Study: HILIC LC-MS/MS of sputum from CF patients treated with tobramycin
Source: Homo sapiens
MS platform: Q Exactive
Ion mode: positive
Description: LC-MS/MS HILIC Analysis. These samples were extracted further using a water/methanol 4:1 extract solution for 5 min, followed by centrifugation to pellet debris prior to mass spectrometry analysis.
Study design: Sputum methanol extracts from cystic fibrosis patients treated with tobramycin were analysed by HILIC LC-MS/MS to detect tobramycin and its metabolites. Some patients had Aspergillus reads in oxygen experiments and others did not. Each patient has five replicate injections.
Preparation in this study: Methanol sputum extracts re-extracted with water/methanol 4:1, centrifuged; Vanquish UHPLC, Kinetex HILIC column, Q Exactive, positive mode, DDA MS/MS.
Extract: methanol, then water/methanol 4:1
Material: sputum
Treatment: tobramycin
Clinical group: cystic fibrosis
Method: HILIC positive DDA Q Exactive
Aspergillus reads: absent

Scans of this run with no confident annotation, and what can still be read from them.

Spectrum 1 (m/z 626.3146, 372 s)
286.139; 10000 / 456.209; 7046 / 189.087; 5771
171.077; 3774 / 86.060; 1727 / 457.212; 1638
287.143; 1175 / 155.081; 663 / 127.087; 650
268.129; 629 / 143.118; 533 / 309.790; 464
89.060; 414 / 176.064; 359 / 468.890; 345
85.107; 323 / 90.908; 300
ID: Best ion formula, uncertain: C27H44N7O10+. Confidence 0.66.
Fragment ions: 86.060 = C4H8NO+; 89.060 = C4H9O2+; 127.087 = C6H11N2O+; 143.118 = C7H15N2O+; 155.081 = C7H11N2O2+; 171.077 = C7H11N2O3+; 189.087 = C7H13N2O4+; 268.129 = C12H18N3O4+; 286.139 = C12H20N3O5+; 456.209 = C19H30N5O8+

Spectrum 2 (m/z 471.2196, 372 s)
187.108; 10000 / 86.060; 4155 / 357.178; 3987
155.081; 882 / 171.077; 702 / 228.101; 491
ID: Candidate ion formulas, none certain: C19H31N6O8+ (score 0.13, explains 100%). Small ions: 171.077 C7H11N2O3+, 155.081 C7H11N2O2+, 86.060 C4H8NO+.

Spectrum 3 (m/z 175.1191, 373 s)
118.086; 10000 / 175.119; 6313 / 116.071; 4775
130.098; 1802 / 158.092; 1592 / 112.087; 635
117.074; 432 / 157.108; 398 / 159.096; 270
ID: Likely Arginine, NC(N)=NCCCC(N)C(=O)O (C6H14N4O2, [M+H]+). Confidence 0.74.
Fragment ions: 112.087 = C5H10N3+; 116.071 = C5H10NO2+; 118.086 = C5H12NO2+; 130.098 = C5H12N3O+; 158.092 = C6H12N3O2+; 175.119 = C6H15N4O2+ precursor
Structure candidates for C6H14N4O2 [M+H]+, most likely first: Arginine, NC(N)=NCCCC(N)C(=O)O, p=74%; other, p=26%

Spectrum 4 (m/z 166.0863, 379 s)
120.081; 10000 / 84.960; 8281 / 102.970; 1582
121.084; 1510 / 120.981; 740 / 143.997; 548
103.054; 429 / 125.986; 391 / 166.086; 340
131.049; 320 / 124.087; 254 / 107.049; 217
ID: Ion formula C9H12NO2+; adduct and structure open. A better scan would help confirm this. Some main peaks are unassigned, so the spectrum may be mixed.

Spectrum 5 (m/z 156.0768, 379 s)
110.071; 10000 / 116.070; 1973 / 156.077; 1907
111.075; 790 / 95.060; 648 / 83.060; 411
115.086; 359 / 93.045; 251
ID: Tentatively histidine, NC(Cc1c[nH]cn1)C(=O)O (C6H9N3O2, [M+H]+). Confidence 0.66.
Fragment ions: 83.060 = C4H7N2+; 95.060 = C5H7N2+; 110.071 = C5H8N3+; 116.070 = C5H10NO2+; 156.077 = C6H10N3O2+ precursor
Structure candidates for C6H9N3O2 [M+H]+, most likely first: histidine, NC(Cc1c[nH]cn1)C(=O)O, p=66%; other, p=34%

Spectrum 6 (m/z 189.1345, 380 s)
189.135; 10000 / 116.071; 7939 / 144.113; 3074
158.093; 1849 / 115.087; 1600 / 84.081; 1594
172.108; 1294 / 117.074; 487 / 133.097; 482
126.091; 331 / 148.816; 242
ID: Tentatively Targinine, CNC(=N)NCCCC(N)C(=O)O (C7H16N4O2, [M+H]+). Confidence 0.62.
Fragment ions: 84.081 = C5H10N+; 115.087 = C5H11N2O+; 116.071 = C5H10NO2+; 133.097 = C5H13N2O2+; 144.113 = C6H14N3O+; 158.093 = C6H12N3O2+; 172.108 = C7H14N3O2+; 189.135 = C7H17N4O2+ precursor
Structure candidates for C7H16N4O2 [M+H]+, most likely first: Targinine, CNC(=N)NCCCC(N)C(=O)O, p=62%; other, p=38%

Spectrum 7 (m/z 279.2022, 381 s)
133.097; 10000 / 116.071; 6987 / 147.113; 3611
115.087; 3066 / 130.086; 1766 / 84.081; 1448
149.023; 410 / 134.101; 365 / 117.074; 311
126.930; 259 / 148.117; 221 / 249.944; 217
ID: Candidate ion formulas, none certain: C11H27N4O4+ (score 0.48, explains 83%). Small ions: 147.113 C6H15N2O2+, 133.097 C5H13N2O2+, 130.086 C6H12NO2+, 116.071 C5H10NO2+, 115.087 C5H11N2O+, 84.081 C5H10N+.

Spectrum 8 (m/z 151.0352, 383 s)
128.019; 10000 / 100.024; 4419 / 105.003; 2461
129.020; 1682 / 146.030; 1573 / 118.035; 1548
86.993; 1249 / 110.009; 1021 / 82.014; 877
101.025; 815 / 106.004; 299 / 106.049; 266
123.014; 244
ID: Reads as magnesium adduct ion (MgC5H7N2O2+). Confidence 0.79.
